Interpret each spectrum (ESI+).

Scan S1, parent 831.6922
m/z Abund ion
184.0730 100.0 C5H15NO4P+
124.9996 4.4 C2H6O4P+
185.0765 1.9
104.1066 1.2
Ion C47H96N2O7P+, likely [M+H]+ of C47H95N2O7P; structure open. (p = 0.83). Elutes at 22.4 min.

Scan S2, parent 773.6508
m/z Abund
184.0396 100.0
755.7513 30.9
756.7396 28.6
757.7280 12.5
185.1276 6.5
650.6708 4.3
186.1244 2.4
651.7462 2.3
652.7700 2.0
Tentative composition C44H90N2O6P+. Elutes at 22.5 min.

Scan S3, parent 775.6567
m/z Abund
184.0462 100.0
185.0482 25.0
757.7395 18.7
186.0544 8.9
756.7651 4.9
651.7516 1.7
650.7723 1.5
Tentative composition C44H90N2O6P+. What was isolated is the M+2 isotope of that ion. Elutes at 22.5 min.

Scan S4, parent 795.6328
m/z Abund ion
612.5689 100.0
613.5726 45.3
736.5614 42.3 C41H80NNaO6P+ loss of C3H9N
737.5651 21.8
146.9818 17.4 C2H5NaO4P+
614.5785 3.5
795.6357 3.2 C44H89N2NaO6P+ precursor
572.5765 2.9
590.5881 2.6
738.5688 2.1
184.0735 1.8
573.5807 1.3
591.5908 1.3
Ion C44H89N2NaO6P+, likely [M+Na]+ of C44H89N2O6P; structure open. Likely class: Sphingolipids. (p = 0.78). Elutes at 22.5 min.

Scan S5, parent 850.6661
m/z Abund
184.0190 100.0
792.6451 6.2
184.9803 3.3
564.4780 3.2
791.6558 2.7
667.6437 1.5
The ion is C50H93NO7P+. This scan alone may not settle the call. Much of the strong signal is not assigned to this ion. Elutes at 22.7 min.

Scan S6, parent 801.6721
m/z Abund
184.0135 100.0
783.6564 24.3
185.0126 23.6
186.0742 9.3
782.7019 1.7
Probably SM 41:2;O2, C46H91N2O6P, as [M+H]+. What was isolated is the M+2 isotope of that ion. (p = 0.89). Elutes at 22.5 min.

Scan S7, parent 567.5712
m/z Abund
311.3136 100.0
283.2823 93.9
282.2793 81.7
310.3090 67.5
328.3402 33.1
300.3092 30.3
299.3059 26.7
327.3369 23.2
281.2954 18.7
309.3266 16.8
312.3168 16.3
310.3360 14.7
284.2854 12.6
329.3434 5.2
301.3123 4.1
The ion is C36H73N2O2+. What was isolated is the M+2 isotope of that ion. Elutes at 22.7 min.

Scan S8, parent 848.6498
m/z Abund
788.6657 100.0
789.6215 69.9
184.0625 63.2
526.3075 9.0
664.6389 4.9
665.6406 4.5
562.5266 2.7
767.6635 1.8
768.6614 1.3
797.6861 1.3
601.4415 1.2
Tentative composition C50H91NO7P+. This scan alone may not settle the call. Elutes at 22.6 min.

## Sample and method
Source: Homo sapiens
Preparation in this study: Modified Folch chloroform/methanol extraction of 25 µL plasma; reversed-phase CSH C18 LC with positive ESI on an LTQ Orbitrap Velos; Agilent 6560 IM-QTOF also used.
Material: plasma
Extract: modified Folch chloroform/methanol
Method: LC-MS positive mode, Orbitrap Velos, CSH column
Dataset: From prevention to disease perturbations: A multi-omic assessment of exercise and myocardial infarctions
